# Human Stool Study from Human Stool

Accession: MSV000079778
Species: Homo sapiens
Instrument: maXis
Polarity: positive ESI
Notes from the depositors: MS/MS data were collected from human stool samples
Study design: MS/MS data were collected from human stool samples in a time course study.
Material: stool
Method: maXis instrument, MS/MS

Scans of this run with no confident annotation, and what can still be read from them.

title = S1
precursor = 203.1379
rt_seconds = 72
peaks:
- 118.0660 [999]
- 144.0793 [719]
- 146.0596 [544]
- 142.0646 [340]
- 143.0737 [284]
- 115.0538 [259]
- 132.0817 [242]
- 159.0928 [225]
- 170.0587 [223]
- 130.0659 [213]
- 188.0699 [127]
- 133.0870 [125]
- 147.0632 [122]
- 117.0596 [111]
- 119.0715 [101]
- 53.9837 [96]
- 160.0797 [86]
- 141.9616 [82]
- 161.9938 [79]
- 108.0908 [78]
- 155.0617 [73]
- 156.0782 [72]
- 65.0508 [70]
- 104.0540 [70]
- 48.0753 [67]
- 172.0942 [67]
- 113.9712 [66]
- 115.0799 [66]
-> [M+H]+ of C9H18N2O3; a weak lead is Ala-Leu, CC(C)CC(NC(=O)C(C)N)C(=O)O or something close to it. Much of the strong signal is not assigned to this ion.

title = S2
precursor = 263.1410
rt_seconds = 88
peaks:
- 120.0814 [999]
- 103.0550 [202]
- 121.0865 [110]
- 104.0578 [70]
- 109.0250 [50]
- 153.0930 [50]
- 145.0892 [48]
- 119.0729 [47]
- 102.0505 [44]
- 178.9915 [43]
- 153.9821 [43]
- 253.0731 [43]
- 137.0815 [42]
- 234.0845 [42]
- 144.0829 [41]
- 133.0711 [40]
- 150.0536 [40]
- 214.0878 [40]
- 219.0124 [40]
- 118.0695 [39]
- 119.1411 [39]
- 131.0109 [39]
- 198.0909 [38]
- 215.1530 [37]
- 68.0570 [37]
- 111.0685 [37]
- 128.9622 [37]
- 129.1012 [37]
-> Fragments with one fitting formula: 120.0814 C8H10N+, 103.0550 C8H7+. Often a marker: 120.0814 (phenylalanine immonium); isomers are possible. Ranked ion formulas (unconfirmed): C11H23N2O3S+, score 0.36.

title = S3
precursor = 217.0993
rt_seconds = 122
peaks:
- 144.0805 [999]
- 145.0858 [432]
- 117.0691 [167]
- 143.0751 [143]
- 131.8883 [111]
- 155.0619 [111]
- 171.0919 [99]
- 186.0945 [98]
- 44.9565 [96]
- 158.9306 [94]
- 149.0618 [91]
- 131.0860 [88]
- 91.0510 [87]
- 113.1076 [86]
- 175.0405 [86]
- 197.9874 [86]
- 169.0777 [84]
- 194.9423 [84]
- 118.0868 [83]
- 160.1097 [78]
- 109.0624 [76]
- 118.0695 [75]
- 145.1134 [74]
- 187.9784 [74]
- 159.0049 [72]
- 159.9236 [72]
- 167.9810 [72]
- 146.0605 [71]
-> Fragments with one fitting formula: 131.0860 C10H11+, 118.0868 C5H12NO2+, 113.1076 C6H13N2+.

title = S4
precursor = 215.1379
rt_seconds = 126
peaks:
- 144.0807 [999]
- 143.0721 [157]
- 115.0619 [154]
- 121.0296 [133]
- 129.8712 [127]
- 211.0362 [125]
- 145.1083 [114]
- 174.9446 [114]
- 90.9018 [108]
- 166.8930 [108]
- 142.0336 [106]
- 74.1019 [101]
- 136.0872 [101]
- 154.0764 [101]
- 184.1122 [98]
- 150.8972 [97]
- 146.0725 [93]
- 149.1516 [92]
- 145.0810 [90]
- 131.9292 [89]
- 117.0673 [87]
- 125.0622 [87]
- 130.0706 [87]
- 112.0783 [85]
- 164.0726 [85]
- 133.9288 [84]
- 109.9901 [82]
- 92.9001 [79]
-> Ranked ion formulas (unconfirmed): C10H19N2O3+, score 0.10.

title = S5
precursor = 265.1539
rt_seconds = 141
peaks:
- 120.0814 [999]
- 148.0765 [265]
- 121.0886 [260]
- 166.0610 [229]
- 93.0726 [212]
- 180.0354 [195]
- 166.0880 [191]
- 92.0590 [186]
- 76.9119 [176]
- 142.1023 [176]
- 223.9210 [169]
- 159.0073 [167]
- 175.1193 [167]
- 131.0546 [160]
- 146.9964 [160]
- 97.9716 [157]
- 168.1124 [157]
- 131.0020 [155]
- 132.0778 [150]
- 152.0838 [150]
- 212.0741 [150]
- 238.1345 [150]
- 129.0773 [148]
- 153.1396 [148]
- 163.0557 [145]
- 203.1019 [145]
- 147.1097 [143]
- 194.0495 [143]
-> Best ion formula, uncertain: C14H21N2O3+. Much of the strong signal is not assigned to this ion.

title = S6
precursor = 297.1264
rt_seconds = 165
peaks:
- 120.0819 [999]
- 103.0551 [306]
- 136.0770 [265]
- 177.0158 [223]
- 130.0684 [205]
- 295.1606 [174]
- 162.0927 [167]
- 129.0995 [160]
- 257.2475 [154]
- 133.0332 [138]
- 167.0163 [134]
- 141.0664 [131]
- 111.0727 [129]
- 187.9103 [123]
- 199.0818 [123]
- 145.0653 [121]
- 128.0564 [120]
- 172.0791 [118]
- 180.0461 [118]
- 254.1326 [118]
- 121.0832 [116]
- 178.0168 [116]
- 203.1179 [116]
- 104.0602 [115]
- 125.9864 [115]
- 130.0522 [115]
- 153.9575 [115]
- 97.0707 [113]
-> Fragments with one fitting formula: 120.0819 C8H10N+, 103.0551 C8H7+. Often a marker: 120.0819 (phenylalanine immonium); isomers are possible.

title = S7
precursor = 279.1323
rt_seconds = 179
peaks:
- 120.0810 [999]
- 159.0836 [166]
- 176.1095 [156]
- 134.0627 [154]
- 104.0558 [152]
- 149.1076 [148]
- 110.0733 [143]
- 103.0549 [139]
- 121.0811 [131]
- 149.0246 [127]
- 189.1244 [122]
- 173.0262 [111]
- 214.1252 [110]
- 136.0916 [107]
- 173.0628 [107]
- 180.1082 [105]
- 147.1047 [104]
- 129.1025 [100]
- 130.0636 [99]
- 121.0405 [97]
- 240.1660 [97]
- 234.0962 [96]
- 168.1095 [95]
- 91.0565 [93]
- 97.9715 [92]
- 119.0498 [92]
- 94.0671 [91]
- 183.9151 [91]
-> Fragments with one fitting formula: 120.0810 C8H10N+, 103.0549 C8H7+. Often a marker: 120.0810 (phenylalanine immonium); isomers are possible. Ranked ion formulas (unconfirmed): C14H19N2O4+, score 0.26.

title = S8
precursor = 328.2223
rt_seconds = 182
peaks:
- 136.0768 [999] (C8H10NO+)
- 185.1644 [589] (C10H21N2O+)
- 215.1387 [337] (C10H19N2O3+)
- 119.0491 [277] (C8H7O+)
- 120.0811 [229] (C8H10N+)
- 231.1685 [197] (C11H23N2O3+ (loss of C5H7NO))
- 213.1600 [176] (C11H21N2O2+)
- 166.0848 [152]
- 129.1030 [147] (C6H13N2O+)
- 103.0553 [136] (C8H7+)
- 137.0809 [135]
- 170.0663 [119]
- 195.0882 [92]
- 203.0478 [90]
- 240.0674 [88]
- 120.0546 [86]
- 326.1367 [86]
- 157.1353 [83]
- 199.0260 [82]
- 157.0929 [82]
- 210.1116 [82] (C11H16NO3+)
- 107.0489 [80] (C7H7O+)
- 118.0866 [73] (C5H12NO2+)
- 156.0781 [71]
- 140.0621 [70]
- 116.0628 [69]
- 237.1260 [66]
- 186.1632 [65]
-> Best ion formula, uncertain: C16H30N3O4+. The call may need more than this one scan. Confidence 0.78.
Possible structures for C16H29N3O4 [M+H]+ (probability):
Leu-Val-Pro, CC(C)CC(N)C(=O)NC(C(=O)N1CCCC1C(=O)O)C(C)C, p=0.05
Val-Leu-Pro, CC(C)CC(NC(=O)C(N)C(C)C)C(=O)N1CCCC1C(=O)O, p=0.03
Ile-Val-Pro, CCC(C)C(N)C(=O)NC(C(=O)N1CCCC1C(=O)O)C(C)C, p=0.03
something else, p=0.89

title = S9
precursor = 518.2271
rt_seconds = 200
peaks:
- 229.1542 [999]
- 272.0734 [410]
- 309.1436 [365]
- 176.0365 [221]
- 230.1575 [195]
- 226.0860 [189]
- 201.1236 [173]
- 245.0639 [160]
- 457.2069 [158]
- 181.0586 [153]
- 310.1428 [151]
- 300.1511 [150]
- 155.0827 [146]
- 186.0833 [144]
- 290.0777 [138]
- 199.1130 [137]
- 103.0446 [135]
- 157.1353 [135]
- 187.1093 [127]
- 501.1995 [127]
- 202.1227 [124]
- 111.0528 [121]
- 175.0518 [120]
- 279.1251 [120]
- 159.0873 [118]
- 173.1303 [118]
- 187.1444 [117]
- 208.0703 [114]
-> Precursor loses NH3 to 501.1995. Ranked ion formulas (unconfirmed): C26H36N3O6S+, score 0.08.

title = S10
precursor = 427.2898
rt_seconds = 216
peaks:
- 215.1389 [999] (C10H19N2O3+)
- 120.0815 [316] (C8H10N+)
- 136.0767 [228] (C8H10NO+)
- 185.1642 [221] (C10H21N2O+)
- 216.1434 [191]
- 219.1487 [172] (C13H19N2O+)
- 183.1485 [139] (C10H19N2O+)
- 211.1401 [133] (C6H19N4O4+)
- 229.1562 [132] (C11H21N2O3+)
- 199.1048 [126] (C4H15N4O5+)
- 129.1028 [126] (C6H13N2O+)
- 166.0910 [113]
- 237.1244 [107] (C12H17N2O3+)
- 240.0974 [100] (C10H14N3O4+)
- 213.1628 [96] (C16H21+)
- 201.1262 [94]
- 186.1640 [90]
- 231.0944 [85]
- 148.0394 [82] (C8H6NO2+)
- 284.1154 [82]
- 171.1496 [81] (C9H19N2O+)
- 165.0529 [80]
- 110.0723 [80] (C5H8N3+)
- 227.0999 [80]
- 217.1543 [78] (C10H21N2O3+)
- 129.0668 [77] (C5H9N2O2+)
- 196.0965 [74] (C10H14NO3+)
- 156.0139 [74]
-> C21H39N4O5+; most likely C21H38N4O5 as [M+H]+. No structure assigned. Class: Polypeptides. This scan alone may not settle the call. Confidence 0.91.
Possible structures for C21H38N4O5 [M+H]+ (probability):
CC(C)CC(NC(=O)C(N)C(C)C)C(=O)N1CCCC1C(=O)NC(C(=O)O)C(C)C, p=0.18
CCC(C)C(NC(=O)C(N)C(C)C)C(=O)N1CCCC1C(=O)NC(C(=O)O)C(C)C (in silico), p=0.07
something else, p=0.75

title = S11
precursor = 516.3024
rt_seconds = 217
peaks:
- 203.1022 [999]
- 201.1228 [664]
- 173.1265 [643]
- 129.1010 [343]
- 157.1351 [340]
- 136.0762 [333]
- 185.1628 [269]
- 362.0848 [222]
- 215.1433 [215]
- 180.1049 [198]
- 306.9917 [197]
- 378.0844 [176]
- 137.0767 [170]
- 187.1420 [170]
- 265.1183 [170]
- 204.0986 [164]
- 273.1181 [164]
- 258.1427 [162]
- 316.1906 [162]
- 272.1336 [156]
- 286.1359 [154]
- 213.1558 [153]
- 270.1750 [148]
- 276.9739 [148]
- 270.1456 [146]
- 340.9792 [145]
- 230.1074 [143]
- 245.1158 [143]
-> Best ion formula, uncertain: C22H46NO12+. This scan alone may not settle the call. Much of the strong signal is not assigned to this ion.

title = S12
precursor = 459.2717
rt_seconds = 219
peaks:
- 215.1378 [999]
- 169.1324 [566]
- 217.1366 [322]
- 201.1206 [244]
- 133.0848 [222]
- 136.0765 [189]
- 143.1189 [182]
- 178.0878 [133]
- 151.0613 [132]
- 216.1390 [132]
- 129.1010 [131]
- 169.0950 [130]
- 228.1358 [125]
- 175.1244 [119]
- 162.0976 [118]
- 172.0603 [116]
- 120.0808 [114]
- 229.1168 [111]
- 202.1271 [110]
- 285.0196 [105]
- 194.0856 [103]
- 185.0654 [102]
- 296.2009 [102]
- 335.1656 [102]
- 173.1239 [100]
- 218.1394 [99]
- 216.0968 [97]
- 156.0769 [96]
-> Fragments with one fitting formula: 143.1189 C7H15N2O+, 136.0765 C8H10NO+, 120.0808 C8H10N+. Often a marker: 136.0765 (tyrosine immonium); isomers are possible.

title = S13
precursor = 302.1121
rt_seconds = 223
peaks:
- 149.0706 [999] (C8H9N2O+)
- 153.0776 [291]
- 152.0702 [236] (C8H10NO2+)
- 165.0653 [232] (C8H9N2O2+)
- 138.0547 [225] (C7H8NO2+)
- 119.0618 [96]
- 148.0625 [94]
- 302.1104 [93] (C15H16N3O4+ (precursor))
- 150.0743 [68]
- 149.0472 [67]
- 137.0459 [59]
- 137.0723 [40]
- 267.0814 [39]
- 154.0838 [38]
- 147.0552 [28]
- 284.1017 [26]
- 123.0694 [26]
- 166.0732 [25]
- 257.0944 [24]
-> Tentatively Cc1ncc(CO)c(C=NNc2ccc(C(=O)O)cc2)c1O (C15H15N3O4, [M+H]+). Confidence 0.51.
Possible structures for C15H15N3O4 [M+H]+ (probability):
Cc1ncc(CO)c(C=NNc2ccc(C(=O)O)cc2)c1O, p=0.51
Cc1ncc(CO)c(C=NN=Cc2ccc(O)c(O)c2)c1O, p=0.08
something else, p=0.41

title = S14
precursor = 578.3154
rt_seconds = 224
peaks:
- 279.1334 [999] (C14H19N2O4+)
- 280.1363 [315]
- 183.1126 [301] (C9H15N2O2+)
- 201.1239 [142] (C9H17N2O3+)
- 173.1287 [139] (C8H17N2O2+)
- 120.0809 [125] (C8H10N+)
- 215.1379 [118] (C10H19N2O3+)
- 364.1488 [118]
- 388.1635 [113] (C18H22N5O5+)
- 345.1862 [99]
- 295.1255 [98]
- 235.1519 [94]
- 442.1806 [93]
- 231.0912 [87] (C16H11N2+)
- 297.1589 [86] (C18H21N2O2+)
- 361.0904 [83] (C18H17O8+)
- 233.1222 [80]
- 389.1197 [80]
- 209.0567 [78] (C9H9N2O4+)
- 285.0161 [78]
- 282.1750 [75] (C9H24N5O5+)
- 295.1485 [74]
- 281.1396 [70]
- 226.1211 [70]
- 185.1630 [66]
- 313.1179 [66] (C17H17N2O4+)
- 153.1025 [65] (C8H13N2O+)
- 188.1579 [65]
-> Best ion formula, uncertain: C28H44N5O8+. The call may need more than this one scan. Confidence 0.53.

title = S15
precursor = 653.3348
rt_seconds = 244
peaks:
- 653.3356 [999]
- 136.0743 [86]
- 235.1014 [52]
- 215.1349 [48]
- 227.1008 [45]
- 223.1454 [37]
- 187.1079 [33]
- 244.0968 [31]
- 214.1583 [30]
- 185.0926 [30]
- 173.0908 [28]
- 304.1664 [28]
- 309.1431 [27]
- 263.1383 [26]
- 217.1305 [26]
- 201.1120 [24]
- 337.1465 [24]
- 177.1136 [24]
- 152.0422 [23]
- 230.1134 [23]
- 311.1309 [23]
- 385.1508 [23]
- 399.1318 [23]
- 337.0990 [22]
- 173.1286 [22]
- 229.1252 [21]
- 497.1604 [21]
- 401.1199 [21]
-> Best ion formula, uncertain: C28H54NaO15+. Another ion of the same compound would help confirm this.
